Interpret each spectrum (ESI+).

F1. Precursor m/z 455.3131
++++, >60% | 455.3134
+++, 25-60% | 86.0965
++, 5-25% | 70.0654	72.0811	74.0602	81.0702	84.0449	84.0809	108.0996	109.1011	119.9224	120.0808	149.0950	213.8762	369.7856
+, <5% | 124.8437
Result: Small ions: 120.0808 C8H10N+, 109.1011 C8H13+, 86.0965 C5H12N+, 84.0809 C5H10N+, 84.0449 C4H6NO+, 81.0702 C6H9+, 74.0602 C3H8NO+, 72.0811 C4H10N+, 70.0654 C4H8N+. Commonly read as 120.0808 (phenylalanine immonium), 86.0965 (leucine or isoleucine immonium), 84.0809 (lysine or pipecolate immonium), though other structures fit. Retention time: 5.1 min.

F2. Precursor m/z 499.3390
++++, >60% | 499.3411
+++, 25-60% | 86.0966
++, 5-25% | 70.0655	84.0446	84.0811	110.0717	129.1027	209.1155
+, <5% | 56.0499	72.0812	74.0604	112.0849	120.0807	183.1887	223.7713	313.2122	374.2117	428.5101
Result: Formula candidates: C27H43N6O3+ 0.10. Small ions: 129.1027 C6H13N2O+, 120.0807 C8H10N+, 86.0966 C5H12N+, 84.0811 C5H10N+, 84.0446 C4H6NO+, 74.0604 C3H8NO+, 72.0812 C4H10N+, 70.0655 C4H8N+. Commonly read as 86.0966 (leucine or isoleucine immonium), 84.0811 (lysine or pipecolate immonium), 84.0446 (glutamate or glutamine fragment), though other structures fit. Retention time: 5.1 min.

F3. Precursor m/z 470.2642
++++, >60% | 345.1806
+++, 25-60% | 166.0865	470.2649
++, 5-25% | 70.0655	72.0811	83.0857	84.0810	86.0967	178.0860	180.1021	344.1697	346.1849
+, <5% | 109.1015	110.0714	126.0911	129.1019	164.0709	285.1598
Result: Ion formula probably C26H36N3O5+. Another ion of the same compound would help confirm this. Confidence 0.61. Retention time: 5.1 min.
Assigned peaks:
- 70.0655 = C4H8N+
- 72.0811 = C4H10N+
- 83.0857 = C6H11+
- 84.0810 = C5H10N+
- 86.0967 = C5H12N+
- 109.1015 = C8H13+
- 110.0714 = C5H8N3+
- 126.0911 = C7H12NO+
- 129.1019 = C6H13N2O+
- 164.0709 = C9H10NO2+
- 166.0865 = C9H12NO2+
- 178.0860 = C10H12NO2+
- 180.1021 = C10H14NO2+
- 285.1598 = C17H21N2O2+
- 345.1806 = C19H25N2O4+
- 470.2649 = precursor

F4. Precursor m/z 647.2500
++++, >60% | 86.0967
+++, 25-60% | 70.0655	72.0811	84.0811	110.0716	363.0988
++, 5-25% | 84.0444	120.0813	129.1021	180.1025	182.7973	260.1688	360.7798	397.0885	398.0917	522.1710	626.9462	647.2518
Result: Small ions: 120.0813 C8H10N+, 86.0967 C5H12N+, 84.0811 C5H10N+, 84.0444 C4H6NO+, 72.0811 C4H10N+, 70.0655 C4H8N+. Commonly read as 86.0967 (leucine or isoleucine immonium), 84.0811 (lysine or pipecolate immonium), 70.0655 (proline immonium), though other structures fit. Retention time: 5.1 min.

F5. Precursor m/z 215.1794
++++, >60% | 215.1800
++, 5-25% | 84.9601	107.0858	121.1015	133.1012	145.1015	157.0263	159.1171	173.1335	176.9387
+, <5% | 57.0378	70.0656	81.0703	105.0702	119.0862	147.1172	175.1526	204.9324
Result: Neutral losses: C3H6 to 173.1335, C4H8 to 159.1171, C5H8 to 147.1172. Small ions: 173.1335 C13H17+, 159.1171 C12H15+, 147.1172 C11H15+, 145.1015 C11H13+, 133.1012 C10H13+, 121.1015 C9H13+, 119.0862 C9H11+, 107.0858 C8H11+, 105.0702 C8H9+, 81.0703 C6H9+. Retention time: 5.1 min.

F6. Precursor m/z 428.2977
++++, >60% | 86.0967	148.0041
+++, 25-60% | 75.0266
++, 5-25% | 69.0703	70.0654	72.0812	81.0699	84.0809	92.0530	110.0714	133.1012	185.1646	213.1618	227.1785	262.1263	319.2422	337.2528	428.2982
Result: Ion formula probably C27H42NOS+. Another ion of the same compound would help confirm this. Confidence 0.77. Retention time: 5.1 min.
Assigned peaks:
- 69.0703 = C5H9+
- 70.0654 = C4H8N+
- 72.0812 = C4H10N+
- 75.0266 = C3H7S+
- 81.0699 = C6H9+
- 84.0809 = C5H10N+
- 86.0967 = C5H12N+
- 92.0530 = C3H10NS+
- 133.1012 = C10H13+
- 227.1785 = C17H23+
- 262.1263 = C15H20NOS+
- 319.2422 = C24H31+
- 337.2528 = C24H33O+ loss of C3H9NS
- 428.2982 = precursor

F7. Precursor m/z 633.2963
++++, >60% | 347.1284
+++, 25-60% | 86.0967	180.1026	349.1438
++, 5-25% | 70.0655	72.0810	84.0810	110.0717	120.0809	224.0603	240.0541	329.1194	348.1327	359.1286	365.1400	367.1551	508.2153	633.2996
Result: Small ions: 120.0809 C8H10N+, 86.0967 C5H12N+, 84.0810 C5H10N+, 72.0810 C4H10N+, 70.0655 C4H8N+. Commonly read as 86.0967 (leucine or isoleucine immonium), 70.0655 (proline immonium), though other structures fit. Retention time: 5.1 min.

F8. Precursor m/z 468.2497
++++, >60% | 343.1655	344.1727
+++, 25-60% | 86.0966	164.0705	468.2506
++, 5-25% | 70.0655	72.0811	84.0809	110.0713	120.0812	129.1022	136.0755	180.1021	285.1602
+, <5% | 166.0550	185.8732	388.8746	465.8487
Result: Formula candidates: C26H34N3O5+ 0.47. Small ions: 129.1022 C6H13N2O+, 120.0812 C8H10N+, 110.0713 C5H8N3+, 86.0966 C5H12N+, 84.0809 C5H10N+, 72.0811 C4H10N+, 70.0655 C4H8N+. Commonly read as 86.0966 (leucine or isoleucine immonium), though other structures fit. Retention time: 5.1 min.

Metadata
Source: Mus musculus
MS platform: Q Exactive
Study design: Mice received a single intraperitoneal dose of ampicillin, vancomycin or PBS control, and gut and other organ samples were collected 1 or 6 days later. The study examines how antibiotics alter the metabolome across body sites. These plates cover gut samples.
Extract: methanol-water (1:1)
Method: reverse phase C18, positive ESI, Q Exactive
Title: ABX 3D Mouse Plates 1-16
Tags: 3DMouse
